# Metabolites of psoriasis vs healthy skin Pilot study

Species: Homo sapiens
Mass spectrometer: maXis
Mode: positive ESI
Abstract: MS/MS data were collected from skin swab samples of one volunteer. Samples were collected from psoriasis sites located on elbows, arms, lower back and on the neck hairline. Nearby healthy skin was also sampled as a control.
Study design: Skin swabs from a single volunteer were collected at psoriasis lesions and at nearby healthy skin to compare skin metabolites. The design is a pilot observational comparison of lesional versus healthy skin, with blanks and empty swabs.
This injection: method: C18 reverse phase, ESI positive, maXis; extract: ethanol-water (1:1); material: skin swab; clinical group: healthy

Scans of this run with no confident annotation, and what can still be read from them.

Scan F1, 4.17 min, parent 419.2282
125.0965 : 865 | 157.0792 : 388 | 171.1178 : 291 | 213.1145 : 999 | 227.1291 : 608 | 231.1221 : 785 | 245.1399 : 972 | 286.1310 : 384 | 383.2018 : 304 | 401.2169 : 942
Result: Best ion formula, uncertain: C20H35O9+. A better scan would help confirm this.

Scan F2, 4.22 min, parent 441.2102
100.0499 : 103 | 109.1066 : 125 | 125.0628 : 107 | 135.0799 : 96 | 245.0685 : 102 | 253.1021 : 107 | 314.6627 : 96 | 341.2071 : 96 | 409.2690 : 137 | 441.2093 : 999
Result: Best ion formula, uncertain: C20H34NaO9+. This ion alone may not settle the call.

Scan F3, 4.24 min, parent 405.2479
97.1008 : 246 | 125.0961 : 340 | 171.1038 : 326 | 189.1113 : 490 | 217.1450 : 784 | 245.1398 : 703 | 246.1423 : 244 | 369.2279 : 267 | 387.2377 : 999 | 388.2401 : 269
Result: Composition C20H37O8+; not identified further. A better scan would help confirm this.

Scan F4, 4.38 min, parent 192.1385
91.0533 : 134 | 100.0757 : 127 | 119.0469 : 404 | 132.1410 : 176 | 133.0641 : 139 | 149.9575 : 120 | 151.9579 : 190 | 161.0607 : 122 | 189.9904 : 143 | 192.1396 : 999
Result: Composition C12H18NO+; not identified further.

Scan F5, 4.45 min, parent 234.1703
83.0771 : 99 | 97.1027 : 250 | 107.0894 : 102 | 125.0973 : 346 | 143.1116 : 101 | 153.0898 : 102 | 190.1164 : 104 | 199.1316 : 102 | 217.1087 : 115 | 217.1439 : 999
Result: Composition C11H24NO4+; not identified further. A better scan would help confirm this.

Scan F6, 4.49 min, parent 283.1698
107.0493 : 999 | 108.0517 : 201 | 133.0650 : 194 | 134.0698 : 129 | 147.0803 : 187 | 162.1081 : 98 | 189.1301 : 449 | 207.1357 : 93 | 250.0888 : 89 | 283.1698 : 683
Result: Best ion formula, uncertain: C19H23O2+. Estimated probability 0.86.
Peak assignments: 283.1698 C19H23O2+ precursor; 147.0803 C10H11O+; 133.0650 C9H9O+; 107.0493 C7H7O+

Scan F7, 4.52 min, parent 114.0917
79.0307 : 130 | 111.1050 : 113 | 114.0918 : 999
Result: Composition C6H12NO+; not identified further. A better scan would help confirm this.

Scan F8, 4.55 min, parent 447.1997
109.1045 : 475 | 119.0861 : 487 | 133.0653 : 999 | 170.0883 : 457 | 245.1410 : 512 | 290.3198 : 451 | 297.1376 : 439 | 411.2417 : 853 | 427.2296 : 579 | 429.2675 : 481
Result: Best ion formula, uncertain: C24H31O8+. A better scan would help confirm this. Some main peaks are unassigned, so the spectrum may be mixed.

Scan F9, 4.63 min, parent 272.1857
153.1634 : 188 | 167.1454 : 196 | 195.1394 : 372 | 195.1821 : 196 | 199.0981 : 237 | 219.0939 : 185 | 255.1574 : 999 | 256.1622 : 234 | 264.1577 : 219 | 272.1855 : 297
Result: Best ion formula, uncertain: C14H26NO4+.

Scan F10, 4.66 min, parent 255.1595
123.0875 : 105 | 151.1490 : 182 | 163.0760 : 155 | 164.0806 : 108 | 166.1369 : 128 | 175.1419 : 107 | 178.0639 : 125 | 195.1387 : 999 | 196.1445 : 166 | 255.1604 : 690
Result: Best ion formula, uncertain: C14H23O4+. Estimated probability 0.59.
Peak assignments: 255.1604 C14H23O4+ precursor; 195.1387 C12H19O2+; 151.1490 C11H19+

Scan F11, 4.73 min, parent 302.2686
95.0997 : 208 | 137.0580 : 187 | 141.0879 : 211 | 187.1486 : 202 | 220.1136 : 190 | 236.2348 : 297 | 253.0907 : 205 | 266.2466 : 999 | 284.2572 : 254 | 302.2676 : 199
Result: Best ion formula, uncertain: C17H36NO3+. Some main peaks are unassigned, so the spectrum may be mixed.

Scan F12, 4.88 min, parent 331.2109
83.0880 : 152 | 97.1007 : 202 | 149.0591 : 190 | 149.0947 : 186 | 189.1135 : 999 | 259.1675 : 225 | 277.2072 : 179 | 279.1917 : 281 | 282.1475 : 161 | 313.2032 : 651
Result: Best ion formula, uncertain: C17H31O6+. A better scan would help confirm this. Some main peaks are unassigned, so the spectrum may be mixed.

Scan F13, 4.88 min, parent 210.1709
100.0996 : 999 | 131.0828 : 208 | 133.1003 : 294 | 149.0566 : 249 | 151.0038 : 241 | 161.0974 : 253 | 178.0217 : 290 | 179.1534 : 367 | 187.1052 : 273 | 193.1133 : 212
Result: No annotation.

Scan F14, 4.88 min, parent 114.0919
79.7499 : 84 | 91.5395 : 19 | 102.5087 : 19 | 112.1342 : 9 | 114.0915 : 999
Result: Best ion formula, uncertain: C6H12NO+. A better scan would help confirm this.

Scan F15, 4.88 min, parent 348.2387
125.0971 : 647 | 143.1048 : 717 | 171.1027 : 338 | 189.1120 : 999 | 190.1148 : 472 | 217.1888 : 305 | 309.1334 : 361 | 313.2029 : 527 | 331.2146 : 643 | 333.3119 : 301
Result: Best ion formula, uncertain: C17H34NO6+. Some main peaks are unassigned, so the spectrum may be mixed.

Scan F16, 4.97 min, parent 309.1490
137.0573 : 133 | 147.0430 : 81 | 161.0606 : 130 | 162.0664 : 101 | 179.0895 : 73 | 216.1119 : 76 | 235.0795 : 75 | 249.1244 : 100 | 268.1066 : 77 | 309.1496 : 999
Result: Best ion formula, uncertain: C20H21O3+. A better scan would help confirm this.

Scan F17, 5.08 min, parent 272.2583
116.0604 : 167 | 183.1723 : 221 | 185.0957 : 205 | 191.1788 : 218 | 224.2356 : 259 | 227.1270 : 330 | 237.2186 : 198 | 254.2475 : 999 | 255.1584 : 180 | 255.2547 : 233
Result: Composition C16H34NO2+; not identified further.

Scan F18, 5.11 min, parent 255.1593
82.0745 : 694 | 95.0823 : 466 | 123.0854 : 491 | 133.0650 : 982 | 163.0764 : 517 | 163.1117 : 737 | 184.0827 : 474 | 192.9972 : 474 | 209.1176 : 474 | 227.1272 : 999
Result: Precursor loses C2H4 to 227.1272, C2H6O to 209.1176. Low-mass fragments fit 163.1117 C11H15O+. Candidate ion formulas, none certain: C14H23O4+ 0.20.

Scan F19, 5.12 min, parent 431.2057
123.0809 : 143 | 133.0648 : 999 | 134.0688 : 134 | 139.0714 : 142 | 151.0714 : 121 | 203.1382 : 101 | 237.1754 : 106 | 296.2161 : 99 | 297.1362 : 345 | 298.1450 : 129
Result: Best ion formula, uncertain: C24H31O7+. A better scan would help confirm this. Estimated probability 0.76.
Peak assignments: 133.0648 C9H9O+; 123.0809 C8H11O+

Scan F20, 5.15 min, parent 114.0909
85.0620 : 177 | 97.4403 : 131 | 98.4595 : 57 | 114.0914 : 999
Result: Best ion formula, uncertain: C6H12NO+. A better scan would help confirm this.

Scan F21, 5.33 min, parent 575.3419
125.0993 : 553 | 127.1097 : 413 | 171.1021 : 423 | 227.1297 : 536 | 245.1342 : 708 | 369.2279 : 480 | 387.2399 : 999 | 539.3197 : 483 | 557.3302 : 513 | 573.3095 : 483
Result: Best ion formula, uncertain: C29H51O11+. A better scan would help confirm this.

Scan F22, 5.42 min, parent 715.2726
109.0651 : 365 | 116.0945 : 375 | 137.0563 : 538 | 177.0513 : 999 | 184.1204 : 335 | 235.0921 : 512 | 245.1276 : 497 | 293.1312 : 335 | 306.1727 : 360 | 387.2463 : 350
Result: Best ion formula, uncertain: C40H43O12+. A better scan would help confirm this. Some main peaks are unassigned, so the spectrum may be mixed.

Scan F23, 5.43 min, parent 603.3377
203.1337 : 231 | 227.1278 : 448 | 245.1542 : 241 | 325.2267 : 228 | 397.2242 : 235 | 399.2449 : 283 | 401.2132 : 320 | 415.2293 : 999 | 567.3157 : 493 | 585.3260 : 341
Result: Composition C30H51O12+; not identified further. A better scan would help confirm this.

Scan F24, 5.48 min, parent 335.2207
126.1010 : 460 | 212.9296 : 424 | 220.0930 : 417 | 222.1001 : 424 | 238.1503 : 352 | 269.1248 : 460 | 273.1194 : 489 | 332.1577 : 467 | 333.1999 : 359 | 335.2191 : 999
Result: Best ion formula, uncertain: C18H32NaO4+. This ion alone may not settle the call. Some main peaks are unassigned, so the spectrum may be mixed.

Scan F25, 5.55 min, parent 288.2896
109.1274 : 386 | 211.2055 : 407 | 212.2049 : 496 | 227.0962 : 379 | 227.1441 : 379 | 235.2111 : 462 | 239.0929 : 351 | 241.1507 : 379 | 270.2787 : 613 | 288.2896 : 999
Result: Best ion formula, uncertain: C17H38NO2+. Some main peaks are unassigned, so the spectrum may be mixed.

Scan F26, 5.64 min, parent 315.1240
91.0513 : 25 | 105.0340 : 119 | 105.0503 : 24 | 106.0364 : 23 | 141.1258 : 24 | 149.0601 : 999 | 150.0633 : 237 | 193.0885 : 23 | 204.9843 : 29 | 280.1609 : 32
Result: Tentatively Diethylene glycol dibenzoate, O=C(OCCOCCOC(=O)c1ccccc1)c1ccccc1 or a related isomer (C18H18O5, [M+H]+). A better scan would help confirm this. Estimated probability 0.52.
Candidates for C18H18O5 [M+H]+, with the chance of each: Diethylene glycol dibenzoate, O=C(OCCOCCOC(=O)c1ccccc1)c1ccccc1, p=0.39; other, p=0.61
Peak assignments: 149.0601 C9H9O2+; 105.0340 C7H5O+

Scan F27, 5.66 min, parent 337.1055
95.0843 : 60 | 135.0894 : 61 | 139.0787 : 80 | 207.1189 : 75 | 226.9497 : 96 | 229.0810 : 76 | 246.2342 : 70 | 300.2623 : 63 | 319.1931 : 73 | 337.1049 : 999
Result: Composition C18H18NaO5+; not identified further. This ion alone may not settle the call.

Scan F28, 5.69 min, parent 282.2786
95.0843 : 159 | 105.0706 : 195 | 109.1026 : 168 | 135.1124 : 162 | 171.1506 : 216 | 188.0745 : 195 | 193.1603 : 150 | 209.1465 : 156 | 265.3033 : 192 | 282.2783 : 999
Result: Composition C18H36NO+; not identified further. A better scan would help confirm this. Some main peaks are unassigned, so the spectrum may be mixed.

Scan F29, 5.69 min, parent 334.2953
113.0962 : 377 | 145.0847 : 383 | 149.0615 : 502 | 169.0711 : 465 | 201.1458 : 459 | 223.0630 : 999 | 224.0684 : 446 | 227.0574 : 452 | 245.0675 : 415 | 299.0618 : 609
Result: Best ion formula, uncertain: C18H40NO4+. A better scan would help confirm this. Some main peaks are unassigned, so the spectrum may be mixed.

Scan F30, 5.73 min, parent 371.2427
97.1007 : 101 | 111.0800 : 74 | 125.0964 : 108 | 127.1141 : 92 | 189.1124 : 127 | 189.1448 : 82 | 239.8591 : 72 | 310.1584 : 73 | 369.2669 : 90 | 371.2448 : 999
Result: Best ion formula, uncertain: C20H35O6+.

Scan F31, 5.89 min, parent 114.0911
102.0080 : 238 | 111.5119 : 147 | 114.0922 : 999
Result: Composition C6H12NO+; not identified further. A better scan would help confirm this.

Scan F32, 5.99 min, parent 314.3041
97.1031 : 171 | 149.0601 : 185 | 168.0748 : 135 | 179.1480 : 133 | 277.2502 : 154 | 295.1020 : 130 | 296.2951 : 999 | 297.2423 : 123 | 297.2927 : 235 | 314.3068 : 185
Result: Composition C19H40NO2+; not identified further. A better scan would help confirm this. Some main peaks are unassigned, so the spectrum may be mixed.

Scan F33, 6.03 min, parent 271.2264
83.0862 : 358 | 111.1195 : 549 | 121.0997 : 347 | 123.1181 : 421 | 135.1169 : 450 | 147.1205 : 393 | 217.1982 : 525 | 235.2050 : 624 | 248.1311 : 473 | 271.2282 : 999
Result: Best ion formula, uncertain: C16H31O3+. Some main peaks are unassigned, so the spectrum may be mixed.

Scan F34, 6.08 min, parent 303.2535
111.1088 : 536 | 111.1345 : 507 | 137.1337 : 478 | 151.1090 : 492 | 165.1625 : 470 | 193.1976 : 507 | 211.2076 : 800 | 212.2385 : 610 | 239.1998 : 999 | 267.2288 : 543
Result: Composition C17H35O4+; not identified further. Some main peaks are unassigned, so the spectrum may be mixed.
